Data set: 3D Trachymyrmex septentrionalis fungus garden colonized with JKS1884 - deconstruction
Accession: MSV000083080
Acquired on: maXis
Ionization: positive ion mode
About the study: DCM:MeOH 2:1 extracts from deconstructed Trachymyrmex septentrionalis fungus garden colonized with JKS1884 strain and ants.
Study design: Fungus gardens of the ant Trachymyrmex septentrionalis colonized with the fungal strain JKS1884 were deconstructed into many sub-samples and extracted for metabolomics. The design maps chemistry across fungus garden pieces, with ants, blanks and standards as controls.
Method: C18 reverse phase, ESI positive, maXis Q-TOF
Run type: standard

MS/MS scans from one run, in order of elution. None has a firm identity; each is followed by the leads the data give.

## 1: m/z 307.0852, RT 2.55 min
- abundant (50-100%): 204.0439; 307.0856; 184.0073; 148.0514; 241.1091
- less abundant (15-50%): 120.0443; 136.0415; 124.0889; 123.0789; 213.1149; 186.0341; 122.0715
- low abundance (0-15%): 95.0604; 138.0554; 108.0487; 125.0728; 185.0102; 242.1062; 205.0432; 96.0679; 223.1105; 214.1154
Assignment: [M+H]+ of C13H14N4O3S, probably Cc1cc(C)nc(NS(=O)(=O)c2ccc(NC=O)cc2)n1. Class: Benzene and substituted derivatives. (p = 0.72).
Annotated peaks: 307.0856: precursor | 241.1091: C13H13N4O+ | 213.1149: C12H13N4+ | 205.0432: C10H9N2OS+ | 204.0439: C6H10N3O3S+ | 186.0341: C6H8N3O2S+ (*S(=O)(=O)Nc1nc(C)cc(C)n1) | 184.0073: C7H6NO3S+ (*S(=O)(=O)c1ccc(NC=O)cc1) | 148.0514: C7H6N3O+ | 138.0554: C7H8NO2+ | 123.0789: C6H9N3+• | 122.0715: C6H8N3+ (*Nc1nc(C)cc(C)n1) | 120.0443: C7H6NO+ (*c1ccc(NC=O)cc1) | 108.0487: C3H10NOS+ | 95.0604: C5H7N2+
Structure candidates for C13H14N4O3S [M+H]+, most likely first: Cc1cc(C)nc(NS(=O)(=O)c2ccc(NC=O)cc2)n1: 0.72 | something else: 0.28

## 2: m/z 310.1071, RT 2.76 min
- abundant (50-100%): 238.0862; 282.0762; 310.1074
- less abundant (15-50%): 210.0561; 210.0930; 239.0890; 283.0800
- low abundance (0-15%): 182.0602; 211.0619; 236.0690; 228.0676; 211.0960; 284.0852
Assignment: Ion formula probably C18H16NO4+. (p = 0.58).
Annotated peaks: 310.1074: precursor | 282.0762: C16H12NO4+ | 238.0862: C15H12NO2+ | 210.0561: C13H8NO2+ | 182.0602: C12H8NO+

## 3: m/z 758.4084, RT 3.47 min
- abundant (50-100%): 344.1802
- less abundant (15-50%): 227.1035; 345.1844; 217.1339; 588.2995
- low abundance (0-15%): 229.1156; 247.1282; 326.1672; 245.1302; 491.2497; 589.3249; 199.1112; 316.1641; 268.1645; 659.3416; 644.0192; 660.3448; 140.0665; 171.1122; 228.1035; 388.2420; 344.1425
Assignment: Likely formula C37H55N7O10 ([M+H]+, ion C37H56N7O10+). Class: Carboxylic acids and derivatives. (p = 0.84).
Annotated peaks: 659.3416: C32H47N6O9+ | 388.2420: C13H34N5O8+ | 245.1302: C14H17N2O2+ | 229.1156: C5H17N4O6+ | 228.1035: C14H14NO2+ | 217.1339: C13H17N2O+ | 199.1112: C14H15O+
Structure candidates for C37H55N7O10 [M+H]+, most likely first: CC(NC(=O)C(N)C(C)C)C(=O)N1CCCC1C(=O)NC(Cc1ccccc1)C(=O)N1CCCC1C(=O)NC(CCC(=O)O)C(=O)NC(C(=O)O)C(C)C (in silico): 0.22 | something else: 0.78

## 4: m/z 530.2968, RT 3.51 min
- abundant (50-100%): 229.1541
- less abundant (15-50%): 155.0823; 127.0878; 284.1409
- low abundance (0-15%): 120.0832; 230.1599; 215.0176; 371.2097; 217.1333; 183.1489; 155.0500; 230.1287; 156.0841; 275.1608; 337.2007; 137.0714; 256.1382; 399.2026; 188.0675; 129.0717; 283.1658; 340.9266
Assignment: Tentatively CCC(C)C(NC(=O)C1CCCN1C(=O)C(Cc1ccccc1)NC(=O)C1CCCN1C(=O)CN)C(=O)O or a related isomer (C27H39N5O6, [M+H]+). Class: Polypeptides. (p = 0.52).
Annotated peaks: 284.1409: C16H18N3O2+ | 230.1287: C13H16N3O+ | 229.1541: C11H21N2O3+ | 217.1333: C13H17N2O+ | 183.1489: C10H19N2O+ | 155.0823: C7H11N2O2+ | 155.0500: C11H7O+ | 127.0878: C6H11N2O+
Structure candidates for C27H39N5O6 [M+H]+, most likely first: CCC(C)C(NC(=O)C1CCCN1C(=O)C(Cc1ccccc1)NC(=O)C1CCCN1C(=O)CN)C(=O)O: 0.20 | CC(C)CC(NC(=O)C1CCCN1C(=O)C(Cc1ccccc1)NC(=O)C1CCCN1C(=O)CN)C(=O)O: 0.13 | something else: 0.67

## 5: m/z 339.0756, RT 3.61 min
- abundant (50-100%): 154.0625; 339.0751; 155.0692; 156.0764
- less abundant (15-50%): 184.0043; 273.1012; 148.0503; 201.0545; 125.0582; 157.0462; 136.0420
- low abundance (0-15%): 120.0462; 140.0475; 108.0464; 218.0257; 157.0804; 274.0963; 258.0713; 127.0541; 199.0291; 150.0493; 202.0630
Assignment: Likely formula C13H14N4O5S ([M+H]+, ion C13H15N4O5S+). Class: Benzene and substituted derivatives. (p = 0.90).
Annotated peaks: 339.0751: precursor | 199.0291: C6H7N4O2S+ | 184.0043: C5H4N4O2S+• | 156.0764: C6H10N3O2+ | 155.0692: C6H9N3O2+• | 154.0625: C8H10O3+• | 148.0503: C7H6N3O+ | 140.0475: C7H8O3+• | 136.0420: C4H10NO2S+ | 127.0541: C10H7+ | 125.0582: C5H7N3O+•
Structure candidates for C13H14N4O5S [M+H]+, most likely first: COc1cc(NS(=O)(=O)c2ccc(NC=O)cc2)nc(OC)n1: 0.48 | COc1cc(OC)nc(NS(=O)(=O)c2ccc(NC=O)cc2)n1 (in silico): 0.07 | something else: 0.45

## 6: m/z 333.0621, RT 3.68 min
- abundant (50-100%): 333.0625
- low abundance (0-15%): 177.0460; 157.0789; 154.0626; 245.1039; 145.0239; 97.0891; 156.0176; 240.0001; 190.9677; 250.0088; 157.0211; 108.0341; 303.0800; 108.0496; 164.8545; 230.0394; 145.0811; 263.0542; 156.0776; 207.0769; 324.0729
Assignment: [M+Na]+ of C12H14N4O4S; best candidate, uncertain: Sulfadimethoxine, COc1cc(NS(=O)(=O)c2ccc(N)cc2)nc(OC)n1. Class: Benzene and substituted derivatives. This ion alone may not settle the call. (p = 0.70).
Annotated peaks: 333.0625: precursor | 245.1039: C12H13N4O2+ | 230.0394: C11H8N3OS+ | 207.0769: C10H11N2O3+ | 156.0776: C6H10N3O2+ | 154.0626: C9H9NNa+ | 145.0239: C4H5N2O4+

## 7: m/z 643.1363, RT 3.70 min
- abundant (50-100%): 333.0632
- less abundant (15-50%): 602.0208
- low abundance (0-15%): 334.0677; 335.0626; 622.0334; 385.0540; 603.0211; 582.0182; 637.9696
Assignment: Ion formula probably C24H28N8NaO8S2+. (p = 0.79)

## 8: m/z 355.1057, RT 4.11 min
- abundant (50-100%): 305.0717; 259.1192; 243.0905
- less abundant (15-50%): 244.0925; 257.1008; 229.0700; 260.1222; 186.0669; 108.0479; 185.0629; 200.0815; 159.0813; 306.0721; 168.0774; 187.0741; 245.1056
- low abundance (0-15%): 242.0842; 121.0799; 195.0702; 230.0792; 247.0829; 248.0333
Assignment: Likely formula C14H18N4O5S ([M+H]+, ion C14H19N4O5S+). This scan alone may not settle the call. (p = 0.84).
Annotated peaks: 305.0717: C13H13N4O3S+ | 259.1192: C13H15N4O2+ | 257.1008: C10H15N3O5+• | 248.0333: C7H10N3O5S+ | 247.0829: C11H11N4O3+ | 244.0925: C9H14N3O5+ | 243.0905: C9H15N4O2S+ | 242.0842: C11H16NO3S+ | 230.0792: C11H10N4O2+• | 229.0700: C8H11N3O5+• | 200.0815: C11H10N3O+ | 195.0702: C8H11N4S+ | 187.0741: C10H9N3O+• | 186.0669: C10H8N3O+ | 185.0629: C9H13O2S+ | 168.0774: C7H10N3O2+ | 159.0813: C11H11O+ | 121.0799: C4H13N2S+ | 108.0479: C3H10NOS+

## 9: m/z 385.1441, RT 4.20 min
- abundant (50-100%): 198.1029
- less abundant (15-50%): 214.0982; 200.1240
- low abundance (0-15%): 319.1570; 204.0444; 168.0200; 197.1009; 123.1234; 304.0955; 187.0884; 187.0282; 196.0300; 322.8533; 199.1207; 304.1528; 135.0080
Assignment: Likely formula C18H20N6O2S ([M+H]+, ion C18H21N6O2S+). This scan alone may not settle the call. (p = 0.74).
Annotated peaks: 214.0982: C12H12N3O+ | 197.1009: C11H17OS+ | 196.0300: C6H6N5OS+ | 187.0282: C5H7N4O2S+
Structure candidates for C18H20N6O2S [M+H]+, most likely first: Cc1cc(C)nc(Nc2ccc(S(=O)(=O)Nc3nc(C)cc(C)n3)cc2)n1 (in silico): 0.14 | something else: 0.86

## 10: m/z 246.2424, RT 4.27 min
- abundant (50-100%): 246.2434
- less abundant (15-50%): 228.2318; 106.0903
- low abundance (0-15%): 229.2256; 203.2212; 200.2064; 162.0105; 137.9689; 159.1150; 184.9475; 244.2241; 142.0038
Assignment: Composition C14H32NO2+; not identified further. This scan alone may not settle the call.

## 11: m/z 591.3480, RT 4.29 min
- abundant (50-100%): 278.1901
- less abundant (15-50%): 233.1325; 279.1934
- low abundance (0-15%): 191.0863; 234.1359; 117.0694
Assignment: Ranked ion formulas (unconfirmed): C28H51N2O11+ 0.20. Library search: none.

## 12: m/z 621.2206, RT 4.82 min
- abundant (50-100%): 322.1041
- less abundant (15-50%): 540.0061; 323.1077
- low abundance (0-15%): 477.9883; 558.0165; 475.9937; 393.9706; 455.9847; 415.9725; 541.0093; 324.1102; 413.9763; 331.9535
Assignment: Ion formula probably C34H34N2NaO8+. (p = 0.81).
Annotated peaks: 322.1041: C17H17NNaO4+

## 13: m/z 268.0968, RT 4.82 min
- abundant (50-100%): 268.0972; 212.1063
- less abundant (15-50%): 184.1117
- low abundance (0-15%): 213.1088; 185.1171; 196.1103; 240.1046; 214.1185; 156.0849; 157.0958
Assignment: Composition C16H14NO3+; not identified further. Class: Coumarins and derivatives. This scan alone may not settle the call. (p = 0.93).
Annotated peaks: 268.0972: precursor | 212.1063: C14H14NO+ | 184.1117: C13H14N+
Structure candidates for C16H15NO4 [M+H-H2O]+, most likely first: Coumarin 343, O=C(O)c1cc2cc3c4c(c2oc1=O)CCCN4CCC3: 0.30 | something else: 0.70

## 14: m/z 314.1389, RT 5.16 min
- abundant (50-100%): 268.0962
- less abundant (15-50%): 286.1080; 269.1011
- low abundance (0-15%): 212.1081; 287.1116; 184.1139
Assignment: Likely Coumarin 314, CCOC(=O)c1cc2cc3c4c(c2oc1=O)CCCN4CCC3 or a close isomer (C18H19NO4, [M+H]+). Class: Coumarins and derivatives. (p = 0.82).
Annotated peaks: 286.1080: C16H16NO4+ | 268.0962: C16H14NO3+ | 212.1081: C14H14NO+
Structure candidates for C18H19NO4 [M+H]+, most likely first: Coumarin 314, CCOC(=O)c1cc2cc3c4c(c2oc1=O)CCCN4CCC3: 0.46 | something else: 0.54

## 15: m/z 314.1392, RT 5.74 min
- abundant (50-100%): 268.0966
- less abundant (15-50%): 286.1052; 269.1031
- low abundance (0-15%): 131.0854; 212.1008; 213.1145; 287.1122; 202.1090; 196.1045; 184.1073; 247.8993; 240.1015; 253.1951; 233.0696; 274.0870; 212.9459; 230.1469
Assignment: [M+H]+ of C18H19NO4, probably Coumarin 314, CCOC(=O)c1cc2cc3c4c(c2oc1=O)CCCN4CCC3. Class: Coumarins and derivatives. This scan alone may not settle the call. (p = 0.88).
Annotated peaks: 268.0966: C16H14NO3+ | 240.1015: C15H14NO2+ (*c1cc2cc3c4c(c2oc1=O)CCCN4CCC3) | 131.0854: C10H11+
Structure candidates for C18H19NO4 [M+H]+, most likely first: Coumarin 314, CCOC(=O)c1cc2cc3c4c(c2oc1=O)CCCN4CCC3: 0.88 | something else: 0.12

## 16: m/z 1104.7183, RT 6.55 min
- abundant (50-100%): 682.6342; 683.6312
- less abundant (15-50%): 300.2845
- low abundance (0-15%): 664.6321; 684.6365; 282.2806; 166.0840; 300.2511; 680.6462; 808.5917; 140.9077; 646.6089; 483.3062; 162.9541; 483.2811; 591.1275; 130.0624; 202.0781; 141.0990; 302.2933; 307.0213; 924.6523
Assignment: Tentatively MIPC-D (C24), CCCCCCCCCCCCCCCCCCCCCC(O)C(O)C(=O)NC(COP(=O)(O)OC1C(O)C(O)C(O)C(O)C1OC1OC(CO)C(O)C(O)C1O)C(O)C(O)CCCCCCCCCCCCCC or a related isomer (C54H106NO19P, [M+H]+). This scan alone may not settle the call. (p = 0.51).
Annotated peaks: 924.6523: C48H95NO13P+ | 682.6342: C42H84NO5+ | 483.3062: C37H39+ | 307.0213: C10H12O9P+ | 282.2806: C18H36NO+
Structure candidates for C54H106NO19P [M+H]+, most likely first: MIPC-D (C24), CCCCCCCCCCCCCCCCCCCCCC(O)C(O)C(=O)NC(COP(=O)(O)OC1C(O)C(O)C(O)C(O)C1OC1OC(CO)C(O)C(O)C1O)C(O)C(O)CCCCCCCCCCCCCC: 0.17 | something else: 0.83

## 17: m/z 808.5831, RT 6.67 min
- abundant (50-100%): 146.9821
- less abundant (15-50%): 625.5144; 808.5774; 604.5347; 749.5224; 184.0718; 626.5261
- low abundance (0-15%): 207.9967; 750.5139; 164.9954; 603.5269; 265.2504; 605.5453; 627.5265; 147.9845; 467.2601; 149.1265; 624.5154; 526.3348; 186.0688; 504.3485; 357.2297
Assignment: Composition C44H84NNaO8P+; not identified further. Class: Glycerophospholipids. (p = 0.95).
Annotated peaks: 808.5774: precursor | 504.3485: C26H51NO6P+ | 265.2504: C16H34NaO+ | 146.9821: C2H5NaO4P+

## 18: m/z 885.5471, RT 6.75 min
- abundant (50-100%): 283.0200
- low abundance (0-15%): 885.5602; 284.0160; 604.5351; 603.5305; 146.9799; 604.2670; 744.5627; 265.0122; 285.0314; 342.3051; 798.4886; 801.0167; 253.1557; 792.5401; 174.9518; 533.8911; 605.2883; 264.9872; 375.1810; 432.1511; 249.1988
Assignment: Probably PI 36:2, C45H83O13P, as [M+Na]+. (p = 0.75).
Annotated peaks: 375.1810: C21H27O6+ | 283.0200: C6H13NaO9P+

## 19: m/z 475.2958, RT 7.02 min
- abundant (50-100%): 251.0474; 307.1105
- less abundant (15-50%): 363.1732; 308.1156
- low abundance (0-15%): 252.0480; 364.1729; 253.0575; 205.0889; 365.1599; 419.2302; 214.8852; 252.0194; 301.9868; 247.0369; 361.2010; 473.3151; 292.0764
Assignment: Likely formula C28H43O4P ([M+H]+, ion C28H44O4P+). Class: Organic phosphoric acids and derivatives. (p = 0.88).
Annotated peaks: 363.1732: C20H28O4P+ | 307.1105: C16H20O4P+ | 251.0474: C12H12O4P+
Structure candidates for C28H43O4P [M+H]+, most likely first: bis(2,4-ditert-butylphenyl) hydrogen phosphate, CC(C)(C)c1ccc(OP(=O)(O)Oc2ccc(C(C)(C)C)cc2C(C)(C)C)c(C(C)(C)C)c1: 0.30 | bis(2,6-ditert-butylphenyl) hydrogen phosphate, CC(C)(C)c1cccc(C(C)(C)C)c1OP(=O)(O)Oc1c(C(C)(C)C)cccc1C(C)(C)C: 0.07 | CC(C)(C)CC(C)(C)c1ccc(OP(=O)(O)Oc2ccc(C(C)(C)CC(C)(C)C)cc2)cc1: 0.04 | bis(3,5-ditert-butylphenyl) hydrogen phosphate, CC(C)(C)c1cc(OP(=O)(O)Oc2cc(C(C)(C)C)cc(C(C)(C)C)c2)cc(C(C)(C)C)c1: 0.03 | something else: 0.56

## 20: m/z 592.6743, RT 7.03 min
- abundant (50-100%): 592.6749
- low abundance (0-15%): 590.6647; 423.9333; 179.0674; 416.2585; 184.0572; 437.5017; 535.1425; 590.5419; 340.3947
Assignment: Ion formula probably C41H86N+. This scan alone may not settle the call.

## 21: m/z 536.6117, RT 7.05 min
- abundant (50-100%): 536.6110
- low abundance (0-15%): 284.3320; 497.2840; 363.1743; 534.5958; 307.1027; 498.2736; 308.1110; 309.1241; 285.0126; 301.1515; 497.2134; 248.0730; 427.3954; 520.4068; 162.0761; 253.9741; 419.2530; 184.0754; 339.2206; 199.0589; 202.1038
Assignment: Ion formula probably C37H78N+.

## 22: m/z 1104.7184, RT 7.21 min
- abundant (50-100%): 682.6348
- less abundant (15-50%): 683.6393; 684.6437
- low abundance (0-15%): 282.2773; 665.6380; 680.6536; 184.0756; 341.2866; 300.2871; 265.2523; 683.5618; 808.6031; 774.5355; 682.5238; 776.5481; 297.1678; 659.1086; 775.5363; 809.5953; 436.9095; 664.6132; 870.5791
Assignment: Ion formula probably C54H107NO19P+. (p = 0.58).
Annotated peaks: 808.6031: C43H87NO10P+ | 684.6437: C42H87NO3P+ | 683.5618: C37H80O8P+ | 682.6348: C42H84NO5+ | 680.6536: C43H86NO4+ | 265.2523: C18H33O+ | 184.0756: C12H10NO+
Structure candidates for C54H106NO19P [M+H]+, most likely first: MIPC-D (C24), CCCCCCCCCCCCCCCCCCCCCC(O)C(O)C(=O)NC(COP(=O)(O)OC1C(O)C(O)C(O)C(O)C1OC1OC(CO)C(O)C(O)C1O)C(O)C(O)CCCCCCCCCCCCCC: 0.20 | something else: 0.80
